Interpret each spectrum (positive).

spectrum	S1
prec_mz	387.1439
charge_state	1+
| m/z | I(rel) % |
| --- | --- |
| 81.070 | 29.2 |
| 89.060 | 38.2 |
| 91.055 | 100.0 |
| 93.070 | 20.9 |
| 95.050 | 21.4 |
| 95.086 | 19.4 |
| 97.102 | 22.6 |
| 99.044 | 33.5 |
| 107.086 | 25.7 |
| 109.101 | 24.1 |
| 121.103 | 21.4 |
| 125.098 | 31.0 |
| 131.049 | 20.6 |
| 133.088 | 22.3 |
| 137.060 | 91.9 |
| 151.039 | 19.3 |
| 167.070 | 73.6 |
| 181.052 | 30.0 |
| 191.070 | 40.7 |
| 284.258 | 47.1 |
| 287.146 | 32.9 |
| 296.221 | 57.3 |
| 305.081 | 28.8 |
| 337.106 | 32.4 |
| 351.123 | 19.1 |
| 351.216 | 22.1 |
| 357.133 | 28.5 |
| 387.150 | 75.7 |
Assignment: Tentative formulas, best first: C21H23O7+, score 0.64. The first would be C21H22O7 as [M+H]+. Assuming C21H23O7+: peaks explained: 357.133 C20H21O6+, 351.123 C21H19O5+, 337.106 C20H17O5+, 305.081 C19H13O4+, 191.070 C11H11O3+, 167.070 C9H11O3+, 151.039 C8H7O3+, 137.060 C8H9O2+, 131.049 C9H7O+, 109.101 C8H13+, 107.086 C8H11+, 99.044 C5H7O2+, 97.102 C7H13+, 95.086 C7H11+, 95.050 C6H7O+, 93.070 C7H9+, 91.055 C7H7+, 89.060 C4H9O2+, 81.070 C6H9+. Mass differences fit CH2O to 357.133, 2 H2O to 351.123. Retention time: 219 s.

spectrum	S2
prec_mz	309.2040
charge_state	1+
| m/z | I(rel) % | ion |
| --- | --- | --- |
| 81.070 | 11.7 | C6H9+ |
| 93.071 | 14.6 |  |
| 95.050 | 10.8 | C6H7O+ |
| 95.087 | 14.8 |  |
| 99.044 | 34.9 | C5H7O2+ |
| 105.070 | 11.6 | C8H9+ |
| 107.087 | 19.0 |  |
| 109.065 | 12.6 | C7H9O+ |
| 109.101 | 9.9 | C8H13+ |
| 119.086 | 10.8 | C9H11+ (C9H18O4 lost) |
| 121.103 | 11.6 |  |
| 123.081 | 13.7 | C8H11O+ (C10H18O3 lost) |
| 125.096 | 16.4 | C8H13O+ (C10H16O3 lost) |
| 127.112 | 14.0 | C8H15O+ (C10H14O3 lost) |
| 133.103 | 11.2 |  |
| 135.080 | 10.6 | C9H11O+ (C9H18O3 lost) |
| 137.096 | 9.1 | C9H13O+ (C9H16O3 lost) |
| 143.107 | 17.1 | C8H15O2+ (C10H14O2 lost) |
| 145.101 | 10.2 | C11H13+ (C7H16O4 lost) |
| 147.117 | 10.1 | C11H15+ (C7H14O4 lost) |
| 149.096 | 8.9 | C10H13O+ (C8H16O3 lost) |
| 163.112 | 11.9 | C11H15O+ (C7H14O3 lost) |
| 205.122 | 27.4 | C13H17O2+ (C5H12O2 lost) |
| 211.075 | 100.0 |  |
| 223.132 | 19.1 | C13H19O3+ (C5H10O lost) |
| 273.189 | 12.9 |  |
| 275.205 | 9.0 |  |
| 291.195 | 33.8 | C18H27O3+ (H2O lost) |
Assignment: Ion C18H29O4+, likely [M+H]+ of C18H28O4; structure open. Confidence 0.79. Retention time: 220 s.

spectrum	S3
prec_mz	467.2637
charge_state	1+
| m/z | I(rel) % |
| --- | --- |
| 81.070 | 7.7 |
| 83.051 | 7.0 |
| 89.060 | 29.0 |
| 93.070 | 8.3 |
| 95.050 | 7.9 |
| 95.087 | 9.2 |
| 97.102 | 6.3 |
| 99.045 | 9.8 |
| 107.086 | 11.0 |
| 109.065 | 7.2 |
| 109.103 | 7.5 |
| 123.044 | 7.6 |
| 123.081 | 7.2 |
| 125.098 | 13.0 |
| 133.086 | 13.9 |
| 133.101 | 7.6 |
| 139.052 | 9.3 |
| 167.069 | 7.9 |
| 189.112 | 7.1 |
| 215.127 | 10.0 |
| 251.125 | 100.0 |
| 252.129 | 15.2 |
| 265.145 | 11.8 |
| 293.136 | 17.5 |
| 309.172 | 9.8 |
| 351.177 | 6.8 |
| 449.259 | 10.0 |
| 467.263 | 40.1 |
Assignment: Ion formula probably C25H39O8+. This scan alone may not settle the call. Retention time: 220 s.

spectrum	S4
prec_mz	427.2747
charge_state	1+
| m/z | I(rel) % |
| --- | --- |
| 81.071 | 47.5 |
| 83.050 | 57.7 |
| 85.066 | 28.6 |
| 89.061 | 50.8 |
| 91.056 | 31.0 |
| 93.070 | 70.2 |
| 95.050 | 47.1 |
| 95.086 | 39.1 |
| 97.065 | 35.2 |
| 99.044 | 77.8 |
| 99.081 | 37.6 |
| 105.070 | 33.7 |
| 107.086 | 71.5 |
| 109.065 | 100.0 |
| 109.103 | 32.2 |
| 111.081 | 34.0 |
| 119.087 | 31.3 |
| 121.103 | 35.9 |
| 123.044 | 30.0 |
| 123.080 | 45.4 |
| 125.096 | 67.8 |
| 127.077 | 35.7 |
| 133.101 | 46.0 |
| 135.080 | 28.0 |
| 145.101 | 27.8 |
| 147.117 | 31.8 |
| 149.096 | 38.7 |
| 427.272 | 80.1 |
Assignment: By mass alone: 147.117 C11H15+, 145.101 C11H13+, 123.080 C8H11O+, 111.081 C7H11O+, 109.065 C7H9O+, 107.086 C8H11+, 105.070 C8H9+, 99.081 C6H11O+, 99.044 C5H7O2+, 97.065 C6H9O+, 95.086 C7H11+, 95.050 C6H7O+, 93.070 C7H9+. Retention time: 221 s.

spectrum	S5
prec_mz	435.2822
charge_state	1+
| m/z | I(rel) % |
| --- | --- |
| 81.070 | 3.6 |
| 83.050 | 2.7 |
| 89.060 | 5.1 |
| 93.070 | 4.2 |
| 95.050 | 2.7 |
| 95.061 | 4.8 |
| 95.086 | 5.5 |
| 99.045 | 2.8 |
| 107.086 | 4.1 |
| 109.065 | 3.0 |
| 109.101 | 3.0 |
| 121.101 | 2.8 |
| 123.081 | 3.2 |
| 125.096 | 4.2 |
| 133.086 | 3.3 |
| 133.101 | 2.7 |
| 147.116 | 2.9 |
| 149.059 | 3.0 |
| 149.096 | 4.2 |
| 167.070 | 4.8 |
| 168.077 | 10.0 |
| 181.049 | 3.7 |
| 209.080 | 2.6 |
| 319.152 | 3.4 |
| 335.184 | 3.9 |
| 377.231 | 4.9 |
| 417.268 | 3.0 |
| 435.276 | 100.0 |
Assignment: Tentative formulas, best first: C22H40N2NaO5+, score 0.14. By mass alone: 168.077 C7H10N3O2+, 147.116 C11H15+, 125.096 C8H13O+, 123.081 C8H11O+, 121.101 C9H13+, 109.101 C8H13+, 109.065 C7H9O+, 107.086 C8H11+, 99.045 C5H7O2+, 95.086 C7H11+, 95.061 C5H7N2+, 95.050 C6H7O+, 93.070 C7H9+, 89.060 C4H9O2+, 83.050 C5H7O+, 81.070 C6H9+. Possible markers: 89.060 (polyethylene glycol unit). Retention time: 222 s.

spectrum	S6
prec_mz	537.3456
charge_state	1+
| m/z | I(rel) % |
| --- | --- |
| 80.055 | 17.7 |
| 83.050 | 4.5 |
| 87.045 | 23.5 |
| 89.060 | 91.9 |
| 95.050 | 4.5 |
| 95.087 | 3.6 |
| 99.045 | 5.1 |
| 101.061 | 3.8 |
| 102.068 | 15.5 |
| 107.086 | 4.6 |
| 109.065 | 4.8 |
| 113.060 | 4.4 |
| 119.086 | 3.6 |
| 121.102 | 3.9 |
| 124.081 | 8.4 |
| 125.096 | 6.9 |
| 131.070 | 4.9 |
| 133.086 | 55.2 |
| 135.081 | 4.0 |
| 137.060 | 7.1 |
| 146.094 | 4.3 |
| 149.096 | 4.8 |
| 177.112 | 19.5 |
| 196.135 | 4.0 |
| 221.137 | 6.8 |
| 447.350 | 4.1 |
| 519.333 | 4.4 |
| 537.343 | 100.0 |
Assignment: By mass alone: 131.070 C6H11O3+, 125.096 C8H13O+, 107.086 C8H11+, 99.045 C5H7O2+, 89.060 C4H9O2+, 87.045 C4H7O2+. Possible markers: 89.060 (polyethylene glycol unit). Retention time: 223 s.

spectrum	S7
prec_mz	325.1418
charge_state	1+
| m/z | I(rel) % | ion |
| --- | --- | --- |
| 81.070 | 15.1 | C6H9+ |
| 89.060 | 12.7 |  |
| 91.055 | 13.3 | C7H7+ |
| 93.070 | 19.5 | C7H9+ |
| 95.086 | 17.5 | C7H11+ |
| 99.044 | 14.4 | C5H7O2+ |
| 99.081 | 12.9 | C6H11O+ |
| 105.070 | 15.2 | C8H9+ |
| 107.049 | 83.1 | C7H7O+ |
| 107.086 | 20.1 | C8H11+ |
| 109.065 | 13.9 | C7H9O+ |
| 117.070 | 14.7 | C9H9+ |
| 121.065 | 13.8 | C8H9O+ |
| 123.081 | 13.2 | C8H11O+ |
| 133.065 | 69.6 | C9H9O+ (C11H12O3 lost) |
| 135.080 | 15.1 | C9H11O+ (C11H10O3 lost) |
| 137.059 | 28.0 | C8H9O2+ (C12H12O2 lost) |
| 146.036 | 12.6 | C9H6O2+• |
| 147.080 | 26.3 | C10H11O+ (C10H10O3 lost) |
| 153.054 | 40.3 | C8H9O3+ (C12H12O lost) |
| 161.098 | 14.3 |  |
| 177.055 | 56.5 | C10H9O3+ (C10H12O lost) |
| 178.062 | 49.7 | C10H10O3+• |
| 179.070 | 19.2 | C10H11O3+ (C10H10O lost) |
| 185.096 | 16.6 | C13H13O+ (C7H8O3 lost) |
| 191.070 | 32.9 | C11H11O3+ (C9H10O lost) |
| 289.184 | 16.4 |  |
| 325.142 | 100.0 | C20H21O4+ precursor |
Assignment: Ion formula probably C20H21O4+. This scan alone may not settle the call. Confidence 0.77. Retention time: 223 s.

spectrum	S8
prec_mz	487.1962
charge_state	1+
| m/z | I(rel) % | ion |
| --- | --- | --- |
| 89.060 | 12.0 | C4H9O2+ |
| 97.102 | 4.1 | C7H13+ |
| 105.070 | 3.7 |  |
| 107.049 | 21.0 | C7H7O+ |
| 107.086 | 4.4 | C8H11+ |
| 111.044 | 5.6 | C6H7O2+ |
| 121.067 | 3.2 |  |
| 121.077 | 3.0 |  |
| 125.096 | 5.5 | C8H13O+ |
| 133.065 | 22.9 | C9H9O+ |
| 133.086 | 6.9 |  |
| 147.044 | 3.4 |  |
| 147.080 | 8.7 | C10H11O+ |
| 153.054 | 12.4 | C8H9O3+ |
| 161.098 | 3.8 |  |
| 177.054 | 17.0 | C10H9O3+ |
| 178.062 | 13.1 | C10H10O3+• |
| 179.070 | 7.7 | C10H11O3+ |
| 185.096 | 6.4 | C13H13O+ |
| 187.078 | 3.4 |  |
| 189.114 | 3.5 |  |
| 191.070 | 9.4 | C11H11O3+ |
| 215.127 | 4.8 | C11H19O4+ |
| 219.105 | 4.1 |  |
| 245.081 | 3.6 |  |
| 271.096 | 4.4 | C16H15O4+ |
| 325.143 | 100.0 | C20H21O4+ (C6H10O5 lost) |
| 326.146 | 25.1 |  |
Assignment: Ion formula probably C26H31O9+. This scan alone may not settle the call. Confidence 0.73. Retention time: 223 s.

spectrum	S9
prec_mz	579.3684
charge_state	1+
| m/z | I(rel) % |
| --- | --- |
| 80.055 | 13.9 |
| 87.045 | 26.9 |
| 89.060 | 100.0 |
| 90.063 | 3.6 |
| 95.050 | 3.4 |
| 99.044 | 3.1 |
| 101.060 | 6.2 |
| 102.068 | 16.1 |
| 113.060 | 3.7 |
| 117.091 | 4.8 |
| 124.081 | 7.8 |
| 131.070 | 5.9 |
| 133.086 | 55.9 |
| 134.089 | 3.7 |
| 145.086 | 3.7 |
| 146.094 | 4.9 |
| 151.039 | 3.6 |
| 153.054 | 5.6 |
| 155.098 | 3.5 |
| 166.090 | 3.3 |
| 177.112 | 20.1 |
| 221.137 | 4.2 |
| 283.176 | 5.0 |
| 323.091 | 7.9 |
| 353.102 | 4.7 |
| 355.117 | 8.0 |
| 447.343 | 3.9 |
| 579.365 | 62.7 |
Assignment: By mass alone: 131.070 C6H11O3+, 101.060 C5H9O2+, 89.060 C4H9O2+, 87.045 C4H7O2+. Possible markers: 89.060 (polyethylene glycol unit). Retention time: 223 s.

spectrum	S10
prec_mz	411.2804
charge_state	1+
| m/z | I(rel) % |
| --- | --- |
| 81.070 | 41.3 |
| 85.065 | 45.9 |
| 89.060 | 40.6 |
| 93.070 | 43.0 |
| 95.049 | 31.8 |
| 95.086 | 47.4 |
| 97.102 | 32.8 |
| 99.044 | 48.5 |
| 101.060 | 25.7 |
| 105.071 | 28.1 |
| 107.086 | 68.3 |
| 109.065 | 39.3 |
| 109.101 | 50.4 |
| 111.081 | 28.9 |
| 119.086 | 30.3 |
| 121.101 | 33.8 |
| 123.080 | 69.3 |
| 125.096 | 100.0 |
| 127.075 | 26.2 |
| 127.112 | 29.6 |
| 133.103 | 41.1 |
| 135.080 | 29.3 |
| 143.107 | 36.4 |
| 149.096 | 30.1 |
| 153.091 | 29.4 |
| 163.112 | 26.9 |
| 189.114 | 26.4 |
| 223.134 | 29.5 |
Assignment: By mass alone: 149.096 C10H13O+, 127.112 C8H15O+, 125.096 C8H13O+, 123.080 C8H11O+, 121.101 C9H13+, 119.086 C9H11+, 111.081 C7H11O+, 109.101 C8H13+, 109.065 C7H9O+, 107.086 C8H11+, 101.060 C5H9O2+, 99.044 C5H7O2+, 97.102 C7H13+, 95.086 C7H11+, 95.049 C6H7O+, 93.070 C7H9+, 89.060 C4H9O2+, 85.065 C5H9O+, 81.070 C6H9+. Possible markers: 89.060 (polyethylene glycol unit). Retention time: 224 s.

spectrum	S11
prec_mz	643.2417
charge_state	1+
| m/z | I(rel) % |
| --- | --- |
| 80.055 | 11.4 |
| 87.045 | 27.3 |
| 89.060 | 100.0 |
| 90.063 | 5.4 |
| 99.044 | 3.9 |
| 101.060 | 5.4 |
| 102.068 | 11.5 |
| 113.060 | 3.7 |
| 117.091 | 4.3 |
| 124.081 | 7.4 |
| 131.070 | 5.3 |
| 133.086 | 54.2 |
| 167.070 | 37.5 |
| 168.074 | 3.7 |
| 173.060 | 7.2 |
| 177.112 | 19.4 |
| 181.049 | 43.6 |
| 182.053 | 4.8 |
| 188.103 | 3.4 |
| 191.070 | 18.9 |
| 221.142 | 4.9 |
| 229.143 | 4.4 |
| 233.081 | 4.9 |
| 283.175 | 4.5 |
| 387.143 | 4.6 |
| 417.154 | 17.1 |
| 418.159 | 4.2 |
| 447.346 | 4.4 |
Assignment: By mass alone: 101.060 C5H9O2+, 89.060 C4H9O2+, 87.045 C4H7O2+. Possible markers: 89.060 (polyethylene glycol unit). Retention time: 224 s.

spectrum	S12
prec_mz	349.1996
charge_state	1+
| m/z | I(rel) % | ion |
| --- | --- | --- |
| 81.071 | 6.0 |  |
| 93.070 | 6.2 | C7H9+ |
| 95.050 | 6.0 | C6H7O+ |
| 95.087 | 8.0 |  |
| 99.008 | 9.6 | C4H3O3+ |
| 99.044 | 10.8 | C5H7O2+ |
| 107.086 | 9.5 | C8H11+ |
| 109.065 | 7.5 | C7H9O+ |
| 111.081 | 5.5 | C7H11O+ |
| 121.102 | 5.6 | C9H13+ |
| 123.081 | 8.7 | C8H11O+ |
| 125.096 | 13.2 | C8H13O+ |
| 133.101 | 7.0 |  |
| 135.080 | 6.6 | C9H11O+ |
| 145.103 | 6.7 |  |
| 149.096 | 8.5 | C10H13O+ |
| 157.049 | 15.5 | C7H9O4+ (C13H20O lost) |
| 159.065 | 13.9 | C7H11O4+ (C13H18O lost) |
| 165.091 | 5.9 | C10H13O2+ (C10H16O3 lost) |
| 175.073 | 6.0 |  |
| 183.104 | 5.4 |  |
| 189.130 | 5.5 |  |
| 239.026 | 6.3 |  |
| 269.179 | 22.5 |  |
| 315.200 | 6.0 |  |
| 331.196 | 6.5 |  |
| 333.211 | 12.7 |  |
| 349.199 | 100.0 | C20H29O5+ precursor |
Assignment: Ion C20H29O5+, likely [M+H]+ of C20H28O5; structure open. This scan alone may not settle the call. Confidence 0.76. Retention time: 225 s.

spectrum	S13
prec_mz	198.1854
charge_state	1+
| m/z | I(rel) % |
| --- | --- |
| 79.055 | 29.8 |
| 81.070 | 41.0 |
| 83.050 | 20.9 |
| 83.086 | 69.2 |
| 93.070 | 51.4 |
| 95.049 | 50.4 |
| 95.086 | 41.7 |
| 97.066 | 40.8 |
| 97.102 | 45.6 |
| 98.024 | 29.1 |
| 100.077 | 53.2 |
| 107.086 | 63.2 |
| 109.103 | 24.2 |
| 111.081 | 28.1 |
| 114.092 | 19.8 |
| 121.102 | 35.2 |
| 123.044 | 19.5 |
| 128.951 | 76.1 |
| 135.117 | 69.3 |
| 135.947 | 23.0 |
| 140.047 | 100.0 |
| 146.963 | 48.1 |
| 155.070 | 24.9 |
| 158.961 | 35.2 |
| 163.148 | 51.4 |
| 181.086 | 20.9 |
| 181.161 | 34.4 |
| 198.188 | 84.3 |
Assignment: Mass differences fit H2O + NH3 to 163.148. By mass alone: 114.092 C6H12NO+, 111.081 C7H11O+, 97.102 C7H13+, 95.086 C7H11+, 83.086 C6H11+, 83.050 C5H7O+, 81.070 C6H9+. Retention time: 225 s.

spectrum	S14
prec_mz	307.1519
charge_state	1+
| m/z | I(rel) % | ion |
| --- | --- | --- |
| 81.070 | 5.4 | C6H9+ |
| 91.055 | 5.4 | C7H7+ |
| 93.070 | 6.8 | C7H9+ |
| 95.049 | 4.7 | C6H7O+ |
| 95.086 | 6.9 | C7H11+ |
| 99.044 | 5.8 | C5H7O2+ |
| 99.081 | 4.7 | C6H11O+ |
| 105.070 | 4.0 | C8H9+ |
| 107.086 | 6.6 | C8H11+ |
| 109.065 | 5.6 | C7H9O+ (C8H15NaO4 lost) |
| 109.101 | 5.1 | C8H13+ (C7H11NaO5 lost) |
| 119.087 | 5.3 |  |
| 121.101 | 4.7 | C9H13+ (C6H11NaO5 lost) |
| 123.082 | 6.2 |  |
| 125.098 | 4.1 |  |
| 133.101 | 5.7 |  |
| 135.080 | 5.1 | C9H11O+ (C6H13NaO4 lost) |
| 137.096 | 4.7 | C9H13O+ (C6H11NaO4 lost) |
| 145.103 | 4.9 |  |
| 149.098 | 4.6 |  |
| 161.096 | 4.3 | C11H13O+ (C4H11NaO4 lost) |
| 163.112 | 4.4 | C11H15O+ (C4H9NaO4 lost) |
| 205.123 | 5.8 | C13H17O2+ (C2H7NaO3 lost) |
| 273.189 | 5.7 |  |
| 289.184 | 6.6 |  |
| 291.163 | 4.1 |  |
| 291.200 | 8.6 |  |
| 307.152 | 100.0 | C15H24NaO5+ precursor |
Assignment: Ion C15H24NaO5+, likely [M+Na]+ of C15H24O5; structure open. This scan alone may not settle the call. Confidence 0.83. Retention time: 226 s.

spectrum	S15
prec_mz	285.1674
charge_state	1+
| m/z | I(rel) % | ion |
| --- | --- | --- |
| 79.055 | 22.8 | C6H7+ |
| 81.070 | 32.7 | C6H9+ |
| 91.055 | 16.4 | C7H7+ (C8H18O5 lost) |
| 93.070 | 69.4 | C7H9+ (C8H16O5 lost) |
| 95.086 | 35.9 | C7H11+ (C8H14O5 lost) |
| 97.065 | 14.7 | C6H9O+ (C9H16O4 lost) |
| 98.985 | 31.6 |  |
| 105.071 | 21.2 |  |
| 107.086 | 23.4 | C8H11+ (C7H14O5 lost) |
| 109.102 | 12.6 | C8H13+ (C7H12O5 lost) |
| 119.086 | 37.4 | C9H11+ (C6H14O5 lost) |
| 121.101 | 26.0 | C9H13+ (C6H12O5 lost) |
| 123.081 | 13.7 | C8H11O+ (C7H14O4 lost) |
| 125.000 | 26.2 |  |
| 129.070 | 13.8 | C10H9+ (C5H16O5 lost) |
| 137.061 | 11.7 |  |
| 160.976 | 23.9 |  |
| 161.132 | 15.8 | C12H17+ (C3H8O5 lost) |
| 175.148 | 22.4 | C13H19+ (C2H6O5 lost) |
| 185.132 | 57.3 | C14H17+ (CH8O5 lost) |
| 203.143 | 51.5 | C14H19O+ (CH6O4 lost) |
| 221.153 | 100.0 | C14H21O2+ (CH2O2 + H2O lost) |
| 222.157 | 20.3 |  |
| 222.972 | 16.5 |  |
| 231.138 | 49.4 | C15H19O2+ (3 H2O lost) |
| 249.148 | 45.3 | C15H21O3+ (2 H2O lost) |
| 253.086 | 21.3 |  |
| 267.159 | 19.6 | C15H23O4+ (H2O lost) |
Assignment: Ion C15H25O5+, likely [M+H]+ of C15H24O5; structure open. Confidence 0.85. Retention time: 226 s.

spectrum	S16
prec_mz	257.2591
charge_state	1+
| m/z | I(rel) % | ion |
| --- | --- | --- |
| 81.070 | 2.5 |  |
| 83.086 | 1.2 |  |
| 86.097 | 1.6 |  |
| 93.070 | 1.5 |  |
| 95.086 | 2.8 |  |
| 107.086 | 1.0 |  |
| 109.101 | 1.3 |  |
| 119.086 | 1.2 |  |
| 121.101 | 1.1 |  |
| 155.143 | 3.3 |  |
| 170.117 | 1.0 |  |
| 212.201 | 100.0 | C13H26NO+ (C2H7N lost) |
| 213.204 | 17.3 |  |
| 257.258 | 58.3 | C15H33N2O+ precursor |
Assignment: [M+H]+ of C15H32N2O, probably N-[3-(dimethylamino)propyl]decanamide, CCCCCCCCCC(=O)NCCCN(C)C. Confidence 0.79. Retention time: 226 s.
Structure candidates for C15H32N2O [M+H]+, most likely first: N-[3-(dimethylamino)propyl]decanamide, CCCCCCCCCC(=O)NCCCN(C)C: 0.79 | other: 0.21

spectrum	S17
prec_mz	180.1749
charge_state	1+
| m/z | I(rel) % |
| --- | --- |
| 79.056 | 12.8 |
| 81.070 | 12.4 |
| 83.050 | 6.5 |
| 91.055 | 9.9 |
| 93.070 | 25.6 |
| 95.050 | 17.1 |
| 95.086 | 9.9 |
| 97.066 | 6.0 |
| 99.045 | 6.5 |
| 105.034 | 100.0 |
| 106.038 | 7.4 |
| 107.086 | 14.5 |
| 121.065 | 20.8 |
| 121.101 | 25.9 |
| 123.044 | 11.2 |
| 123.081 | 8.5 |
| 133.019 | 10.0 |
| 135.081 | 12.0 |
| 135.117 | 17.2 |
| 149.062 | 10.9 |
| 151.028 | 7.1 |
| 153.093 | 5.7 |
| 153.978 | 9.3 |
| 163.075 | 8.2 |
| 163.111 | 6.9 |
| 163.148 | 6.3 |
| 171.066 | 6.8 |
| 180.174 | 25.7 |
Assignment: Composition C12H22N+; not identified further. May be an in-source fragment. Much of the strong signal is not assigned to this ion. Retention time: 227 s.

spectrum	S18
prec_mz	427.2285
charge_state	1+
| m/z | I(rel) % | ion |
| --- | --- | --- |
| 81.071 | 2.1 | C6H9+ |
| 83.086 | 1.6 | C6H11+ |
| 89.061 | 2.1 |  |
| 93.070 | 2.2 | C7H9+ |
| 95.050 | 1.4 | C6H7O+ |
| 95.086 | 2.1 | C7H11+ |
| 97.102 | 3.4 | C7H13+ |
| 99.044 | 2.2 | C5H7O2+ |
| 107.086 | 3.2 | C8H11+ |
| 109.065 | 1.8 | C7H9O+ |
| 109.101 | 1.3 | C8H13+ |
| 111.081 | 1.3 | C7H11O+ |
| 123.044 | 2.4 | C7H7O2+ |
| 123.080 | 1.6 | C8H11O+ |
| 125.096 | 5.8 | C8H13O+ |
| 133.101 | 1.4 |  |
| 135.080 | 1.3 | C9H11O+ |
| 143.108 | 1.5 |  |
| 149.096 | 1.4 | C10H13O+ |
| 183.100 | 2.4 | C8H16NaO3+ |
| 189.115 | 2.1 |  |
| 211.094 | 17.8 | C9H16NaO4+ |
| 212.097 | 2.4 |  |
| 217.143 | 6.5 | C11H21O4+ |
| 239.125 | 4.0 | C11H20NaO4+ (C9H16O4 lost) |
| 267.120 | 6.6 | C12H20NaO5+ (C8H16O3 lost) |
| 275.127 | 1.9 |  |
| 427.230 | 100.0 | C20H36NaO8+ precursor |
Assignment: Ion formula probably C20H36NaO8+. Retention time: 228 s.

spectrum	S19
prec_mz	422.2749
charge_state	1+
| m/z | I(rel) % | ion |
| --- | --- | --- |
| 79.055 | 9.8 | C6H7+ |
| 81.070 | 9.1 | C6H9+ |
| 83.050 | 4.3 | C5H7O+ |
| 83.086 | 15.9 | C6H11+ |
| 93.070 | 4.9 | C7H9+ |
| 97.102 | 57.1 | C7H13+ |
| 98.105 | 5.2 |  |
| 99.045 | 4.1 | C5H7O2+ |
| 107.086 | 21.4 | C8H11+ |
| 109.101 | 4.7 | C8H13+ |
| 125.096 | 87.8 | C8H13O+ |
| 126.100 | 8.8 |  |
| 135.080 | 7.6 | C9H11O+ |
| 143.107 | 14.8 | C8H15O2+ |
| 153.091 | 10.5 | C9H13O2+ |
| 171.101 | 12.6 | C9H15O3+ |
| 189.112 | 89.5 | C9H17O4+ |
| 190.115 | 9.5 |  |
| 217.143 | 100.0 | C11H21O4+ |
| 218.147 | 14.0 |  |
| 227.128 | 38.6 | C12H19O4+ (C8H21NO4 lost) |
| 228.131 | 6.8 |  |
| 245.138 | 91.5 | C12H21O5+ (C8H19NO3 lost) |
| 246.141 | 14.8 |  |
| 369.227 | 21.1 | C20H33O6+ (2 H2O + NH3 lost) |
| 370.230 | 7.0 |  |
| 387.238 | 80.4 | C20H35O7+ (H2O + NH3 lost) |
| 388.241 | 22.1 |  |
Assignment: Ion formula probably C20H40NO8+. Retention time: 229 s.

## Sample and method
Listed for the study as a whole: Homo sapiens, environmental samples
Mass spectrometer: Orbitrap (Q-Exactive)
Preparation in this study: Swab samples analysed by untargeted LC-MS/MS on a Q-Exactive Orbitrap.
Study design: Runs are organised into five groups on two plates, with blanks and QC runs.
Material: swab
